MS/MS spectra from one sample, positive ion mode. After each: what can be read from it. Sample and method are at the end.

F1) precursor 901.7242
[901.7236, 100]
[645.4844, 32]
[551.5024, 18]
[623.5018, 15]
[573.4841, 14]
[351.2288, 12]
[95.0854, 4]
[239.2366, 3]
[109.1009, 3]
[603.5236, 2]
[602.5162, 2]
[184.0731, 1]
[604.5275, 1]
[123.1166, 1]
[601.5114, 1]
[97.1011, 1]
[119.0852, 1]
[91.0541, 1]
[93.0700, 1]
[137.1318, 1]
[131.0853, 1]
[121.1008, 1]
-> Best ion formula, uncertain: C57H98NaO6+. Retention time: 4211 s.
Peaks:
901.7236: C57H98NaO6+ (precursor)
645.4844: C41H66NaO4+
351.2288: C22H32NaO2+
239.2366: C16H31O+
109.1009: C8H13+
95.0854: C7H11+

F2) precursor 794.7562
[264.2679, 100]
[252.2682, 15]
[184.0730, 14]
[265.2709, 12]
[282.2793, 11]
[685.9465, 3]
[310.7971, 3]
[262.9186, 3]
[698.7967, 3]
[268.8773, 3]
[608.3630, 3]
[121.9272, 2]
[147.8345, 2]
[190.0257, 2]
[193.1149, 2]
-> Ion C50H100NO5+, likely [M+H]+ of C50H99NO5; structure open. Retention time: 4208 s.
Chance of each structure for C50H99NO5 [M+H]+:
CCCCCCCCCCCCCC=CC(O)C(CO)NC(=O)CCCCCCCCCCCCCCCOCCCCCCCCCCCCCCCCO 0.17
CCCCCCCCCCCCCC=CC(O)C(CO)NC(=O)CCCCCCCCCCCCCCCCCCCCCCCCCCCCCOCCO (in silico) 0.04
other 0.79
Peaks:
282.2793: C18H36NO+
264.2679: C18H34N+
252.2682: C17H34N+
184.0730: C9H12O4+•

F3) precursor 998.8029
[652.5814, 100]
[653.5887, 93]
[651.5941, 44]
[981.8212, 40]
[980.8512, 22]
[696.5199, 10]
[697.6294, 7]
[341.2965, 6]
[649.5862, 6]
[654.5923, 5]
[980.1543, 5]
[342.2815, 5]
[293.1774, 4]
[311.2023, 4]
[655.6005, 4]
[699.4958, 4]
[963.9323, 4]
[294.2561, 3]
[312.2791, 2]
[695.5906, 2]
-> The ion is C65H106NO6+. Class: Glycerolipids. What was isolated is the M+2 isotope of that ion. Retention time: 4200 s.

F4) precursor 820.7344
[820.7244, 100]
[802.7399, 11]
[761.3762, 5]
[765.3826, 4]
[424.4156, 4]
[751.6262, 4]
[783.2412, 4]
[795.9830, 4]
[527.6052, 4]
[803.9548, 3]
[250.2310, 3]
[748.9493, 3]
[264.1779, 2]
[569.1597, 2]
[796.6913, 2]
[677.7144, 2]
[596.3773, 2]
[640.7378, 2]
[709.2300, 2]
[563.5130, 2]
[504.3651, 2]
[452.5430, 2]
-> The ion is C51H98NO6+. This scan alone may not settle the call. Retention time: 4193 s.

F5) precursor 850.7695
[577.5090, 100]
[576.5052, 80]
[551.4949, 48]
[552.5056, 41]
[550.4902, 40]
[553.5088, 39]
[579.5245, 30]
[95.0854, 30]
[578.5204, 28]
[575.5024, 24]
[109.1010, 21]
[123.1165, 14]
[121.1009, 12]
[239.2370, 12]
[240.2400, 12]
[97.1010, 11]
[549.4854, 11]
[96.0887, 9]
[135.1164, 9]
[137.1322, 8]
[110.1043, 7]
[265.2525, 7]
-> Best ion formula, uncertain: C53H102NO6+. What was isolated is the M+2 isotope of that ion. Retention time: 4240 s.

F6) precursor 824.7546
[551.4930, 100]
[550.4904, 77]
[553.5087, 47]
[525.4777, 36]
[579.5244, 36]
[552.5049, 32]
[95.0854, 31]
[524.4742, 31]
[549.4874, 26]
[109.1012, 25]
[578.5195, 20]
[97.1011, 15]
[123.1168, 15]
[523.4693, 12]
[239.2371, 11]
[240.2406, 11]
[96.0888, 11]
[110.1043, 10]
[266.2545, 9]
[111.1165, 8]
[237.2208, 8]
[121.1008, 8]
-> Fragments with one fitting formula: 123.1168 C9H15+, 121.1008 C9H13+, 111.1165 C8H15+, 109.1012 C8H13+, 97.1011 C7H13+, 95.0854 C7H11+. Retention time: 4237 s.

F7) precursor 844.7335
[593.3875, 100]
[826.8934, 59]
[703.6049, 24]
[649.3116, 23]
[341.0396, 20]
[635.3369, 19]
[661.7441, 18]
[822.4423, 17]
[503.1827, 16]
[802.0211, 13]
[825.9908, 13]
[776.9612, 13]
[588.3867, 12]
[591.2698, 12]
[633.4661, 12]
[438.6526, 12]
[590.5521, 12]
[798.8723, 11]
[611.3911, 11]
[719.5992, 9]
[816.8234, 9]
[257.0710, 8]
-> Best ion formula, uncertain: C53H98NO6+. Retention time: 4184 s.

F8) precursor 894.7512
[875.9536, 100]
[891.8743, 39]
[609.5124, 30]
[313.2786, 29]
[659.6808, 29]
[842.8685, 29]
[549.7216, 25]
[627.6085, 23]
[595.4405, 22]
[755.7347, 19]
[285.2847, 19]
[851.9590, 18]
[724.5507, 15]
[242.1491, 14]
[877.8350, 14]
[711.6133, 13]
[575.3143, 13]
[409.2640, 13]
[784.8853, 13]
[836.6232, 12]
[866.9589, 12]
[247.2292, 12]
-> Best ion formula, uncertain: C57H100NO6+. Retention time: 4160 s.

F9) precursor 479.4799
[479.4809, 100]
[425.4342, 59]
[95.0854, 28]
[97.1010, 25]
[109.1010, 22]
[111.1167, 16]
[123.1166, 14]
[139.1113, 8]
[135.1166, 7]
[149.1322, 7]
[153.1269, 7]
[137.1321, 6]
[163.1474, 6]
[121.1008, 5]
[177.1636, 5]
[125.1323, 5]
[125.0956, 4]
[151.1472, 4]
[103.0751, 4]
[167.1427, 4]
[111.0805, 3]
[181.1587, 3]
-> Best ion formula, uncertain: C32H63O2+. Retention time: 4170 s.
Peaks:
479.4809: C32H63O2+ (precursor)
425.4342: C28H57O2+ (loss of C4H6)
181.1587: C12H21O+
177.1636: C13H21+
167.1427: C11H19O+
163.1474: C12H19+
153.1269: C10H17O+
151.1472: C11H19+
149.1322: C11H17+
139.1113: C9H15O+
137.1321: C10H17+
135.1166: C10H15+
125.1323: C9H17+
125.0956: C8H13O+
123.1166: C9H15+
121.1008: C9H13+
111.1167: C8H15+
111.0805: C7H11O+
109.1010: C8H13+
103.0751: C5H11O2+
97.1010: C7H13+
95.0854: C7H11+

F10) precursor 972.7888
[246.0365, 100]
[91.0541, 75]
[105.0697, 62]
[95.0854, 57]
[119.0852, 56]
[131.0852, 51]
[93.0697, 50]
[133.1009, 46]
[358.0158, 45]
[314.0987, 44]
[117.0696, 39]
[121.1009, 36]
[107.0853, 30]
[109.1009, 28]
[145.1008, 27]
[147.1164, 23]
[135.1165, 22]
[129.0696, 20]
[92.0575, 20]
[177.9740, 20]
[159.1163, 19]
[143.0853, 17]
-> Fragments with one fitting formula: 159.1163 C12H15+, 147.1164 C11H15+, 145.1008 C11H13+, 143.0853 C11H11+, 135.1165 C10H15+, 133.1009 C10H13+, 131.0852 C10H11+, 129.0696 C10H9+, 121.1009 C9H13+, 119.0852 C9H11+, 117.0696 C9H9+, 109.1009 C8H13+, 107.0853 C8H11+, 105.0697 C8H9+, 95.0854 C7H11+, 93.0697 C7H9+, 91.0541 C7H7+. Retention time: 4166 s.

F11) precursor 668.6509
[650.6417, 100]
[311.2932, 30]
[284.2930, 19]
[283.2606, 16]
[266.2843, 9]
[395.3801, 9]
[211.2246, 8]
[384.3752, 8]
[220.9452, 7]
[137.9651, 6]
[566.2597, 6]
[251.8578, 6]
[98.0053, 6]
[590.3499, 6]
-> Ion C42H86NO4+, likely [M+H]+ of C42H85NO4; structure open. Class: Sphingolipids. Retention time: 4179 s.
Peaks:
650.6417: C42H84NO3+ (loss of H2O)
311.2932: C20H39O2+
284.2930: C18H38NO+
266.2843: C18H36N+

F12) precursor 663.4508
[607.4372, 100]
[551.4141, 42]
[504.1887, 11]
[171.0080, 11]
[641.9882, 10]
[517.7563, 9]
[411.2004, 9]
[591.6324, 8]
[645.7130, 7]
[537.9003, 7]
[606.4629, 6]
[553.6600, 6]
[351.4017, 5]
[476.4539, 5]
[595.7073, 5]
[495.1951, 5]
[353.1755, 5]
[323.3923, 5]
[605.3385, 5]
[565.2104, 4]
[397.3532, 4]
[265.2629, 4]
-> The ion is C42H64O4P+. This scan alone may not settle the call. Retention time: 4215 s.

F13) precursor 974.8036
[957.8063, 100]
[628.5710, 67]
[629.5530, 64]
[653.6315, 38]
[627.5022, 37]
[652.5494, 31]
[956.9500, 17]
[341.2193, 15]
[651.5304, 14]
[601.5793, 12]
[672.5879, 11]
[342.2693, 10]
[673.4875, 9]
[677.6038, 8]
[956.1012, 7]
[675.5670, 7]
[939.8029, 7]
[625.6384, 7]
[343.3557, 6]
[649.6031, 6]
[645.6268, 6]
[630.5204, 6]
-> Best ion formula, uncertain: C63H106NO6+. What was isolated is the M+2 isotope of that ion. Retention time: 4210 s.

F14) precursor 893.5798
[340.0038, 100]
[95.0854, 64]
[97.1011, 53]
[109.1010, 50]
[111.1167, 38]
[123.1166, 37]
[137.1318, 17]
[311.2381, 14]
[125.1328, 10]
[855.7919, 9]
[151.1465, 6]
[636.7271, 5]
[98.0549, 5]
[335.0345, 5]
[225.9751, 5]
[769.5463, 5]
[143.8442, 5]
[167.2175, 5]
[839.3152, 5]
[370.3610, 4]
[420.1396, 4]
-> Fragments with one fitting formula: 137.1318 C10H17+, 125.1328 C9H17+, 123.1166 C9H15+, 111.1167 C8H15+, 109.1010 C8H13+, 97.1011 C7H13+, 95.0854 C7H11+. Retention time: 4246 s.

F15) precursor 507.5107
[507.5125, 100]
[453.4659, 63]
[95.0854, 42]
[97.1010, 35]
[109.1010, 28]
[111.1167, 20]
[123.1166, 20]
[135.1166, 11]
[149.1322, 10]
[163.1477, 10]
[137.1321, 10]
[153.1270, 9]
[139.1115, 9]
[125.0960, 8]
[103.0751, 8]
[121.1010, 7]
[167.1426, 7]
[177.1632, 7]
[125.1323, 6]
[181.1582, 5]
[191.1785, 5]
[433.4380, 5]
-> Best ion formula, uncertain: C34H67O2+. Retention time: 4182 s.
Peaks:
507.5125: C34H67O2+ (precursor)
453.4659: C30H61O2+ (loss of C4H6)
433.4380: C30H57O+ (loss of C4H10O)
191.1785: C14H23+
181.1582: C12H21O+
177.1632: C13H21+
167.1426: C11H19O+
163.1477: C12H19+
153.1270: C10H17O+
149.1322: C11H17+
139.1115: C9H15O+
137.1321: C10H17+
135.1166: C10H15+
125.1323: C9H17+
125.0960: C8H13O+
123.1166: C9H15+
121.1010: C9H13+
111.1167: C8H15+
109.1010: C8H13+
103.0751: C5H11O2+
97.1010: C7H13+
95.0854: C7H11+

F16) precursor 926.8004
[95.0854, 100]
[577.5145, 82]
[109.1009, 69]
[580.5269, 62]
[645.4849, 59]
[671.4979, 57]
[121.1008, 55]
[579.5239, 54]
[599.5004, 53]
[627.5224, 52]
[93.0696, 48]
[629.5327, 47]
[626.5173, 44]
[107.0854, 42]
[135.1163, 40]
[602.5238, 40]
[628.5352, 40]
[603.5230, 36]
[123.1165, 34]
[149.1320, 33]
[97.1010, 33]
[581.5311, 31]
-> Best ion formula, uncertain: C59H106NO6+. What was isolated is the M+2 isotope of that ion. Retention time: 4224 s.

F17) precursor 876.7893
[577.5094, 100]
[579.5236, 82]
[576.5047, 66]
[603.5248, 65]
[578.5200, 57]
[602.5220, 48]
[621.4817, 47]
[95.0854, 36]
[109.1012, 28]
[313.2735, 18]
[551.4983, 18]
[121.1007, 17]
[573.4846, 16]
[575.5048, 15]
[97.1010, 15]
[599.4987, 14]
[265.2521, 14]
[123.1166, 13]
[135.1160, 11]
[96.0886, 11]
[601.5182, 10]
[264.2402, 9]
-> Fragments with one fitting formula: 135.1160 C10H15+, 123.1166 C9H15+, 121.1007 C9H13+, 109.1012 C8H13+, 97.1010 C7H13+, 95.0854 C7H11+. Retention time: 4244 s.

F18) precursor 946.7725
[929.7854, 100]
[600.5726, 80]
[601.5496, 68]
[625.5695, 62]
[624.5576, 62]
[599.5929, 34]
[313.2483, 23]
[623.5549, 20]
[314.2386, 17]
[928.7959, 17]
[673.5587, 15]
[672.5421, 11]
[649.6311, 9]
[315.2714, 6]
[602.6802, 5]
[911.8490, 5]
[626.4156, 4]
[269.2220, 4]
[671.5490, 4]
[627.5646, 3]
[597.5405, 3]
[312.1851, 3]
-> Best ion formula, uncertain: C61H102NO6+. What was isolated is the M+2 isotope of that ion. Retention time: 4160 s.

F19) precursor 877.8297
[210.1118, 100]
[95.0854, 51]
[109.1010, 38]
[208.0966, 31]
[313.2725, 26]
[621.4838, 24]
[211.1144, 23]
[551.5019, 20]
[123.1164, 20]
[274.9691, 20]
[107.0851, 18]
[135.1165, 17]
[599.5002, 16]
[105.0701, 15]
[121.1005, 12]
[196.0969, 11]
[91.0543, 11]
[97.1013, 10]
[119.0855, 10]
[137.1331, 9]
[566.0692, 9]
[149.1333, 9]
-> Best ion formula, uncertain: C55H109N2O5+. This ion alone may not settle the call. Retention time: 4226 s.
Peaks:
551.5019: C35H67O4+
313.2725: C19H37O3+
210.1118: C11H16NO3+
208.0966: C11H14NO3+
196.0969: C10H14NO3+
137.1331: C10H17+
135.1165: C10H15+
123.1164: C9H15+
121.1005: C9H13+
119.0855: C9H11+
109.1010: C8H13+
107.0851: C8H11+
105.0701: C8H9+
97.1013: C7H13+
95.0854: C7H11+
91.0543: C7H7+

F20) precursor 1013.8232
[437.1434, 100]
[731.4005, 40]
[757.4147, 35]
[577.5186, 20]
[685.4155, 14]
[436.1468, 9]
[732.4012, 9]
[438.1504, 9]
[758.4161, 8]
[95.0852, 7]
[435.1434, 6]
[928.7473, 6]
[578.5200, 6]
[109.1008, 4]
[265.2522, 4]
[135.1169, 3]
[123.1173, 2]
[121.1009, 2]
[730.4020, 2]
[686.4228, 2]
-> Best ion formula, uncertain: C65H109N2O6+. This ion alone may not settle the call. Retention time: 4220 s.

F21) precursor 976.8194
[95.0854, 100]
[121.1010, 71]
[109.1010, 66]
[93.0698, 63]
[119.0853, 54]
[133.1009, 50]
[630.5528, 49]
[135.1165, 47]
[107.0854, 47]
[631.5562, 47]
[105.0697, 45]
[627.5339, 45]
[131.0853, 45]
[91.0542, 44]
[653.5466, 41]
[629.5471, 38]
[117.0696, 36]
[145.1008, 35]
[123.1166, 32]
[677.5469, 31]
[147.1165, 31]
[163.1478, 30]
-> Fragments with one fitting formula: 163.1478 C12H19+, 147.1165 C11H15+, 145.1008 C11H13+, 135.1165 C10H15+, 133.1009 C10H13+, 131.0853 C10H11+, 123.1166 C9H15+, 121.1010 C9H13+, 119.0853 C9H11+, 117.0696 C9H9+, 109.1010 C8H13+, 107.0854 C8H11+, 105.0697 C8H9+, 95.0854 C7H11+, 93.0698 C7H9+, 91.0542 C7H7+. Retention time: 4242 s.

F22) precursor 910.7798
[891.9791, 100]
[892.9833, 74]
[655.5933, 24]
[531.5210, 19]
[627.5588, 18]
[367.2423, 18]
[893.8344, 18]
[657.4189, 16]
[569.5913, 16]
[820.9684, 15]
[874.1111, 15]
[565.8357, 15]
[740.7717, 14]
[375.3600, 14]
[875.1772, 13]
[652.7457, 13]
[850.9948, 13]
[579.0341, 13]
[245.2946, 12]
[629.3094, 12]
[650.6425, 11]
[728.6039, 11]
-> Best ion formula, uncertain: C58H104NO6+. Retention time: 4242 s.

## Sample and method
Organism: Mus musculus
Acquired on: LTQ Orbitrap Velos
Preparation in this study: MPLEx chloroform/methanol extraction of homogenized cortex, lipid phase analysed by reversed-phase LC-MS/MS (C18 HSS T3 150 mm column), positive mode, LTQ Orbitrap Velos.
Material: brain cortex
Treatment: wild-type West Nile virus
Strain: C57BL/6J
Time: 6 days
Extract: MPLEx chloroform/methanol, lipid phase
Method: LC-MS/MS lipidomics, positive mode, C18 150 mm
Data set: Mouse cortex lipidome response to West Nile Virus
Tags: omics, lipidomics, WNV
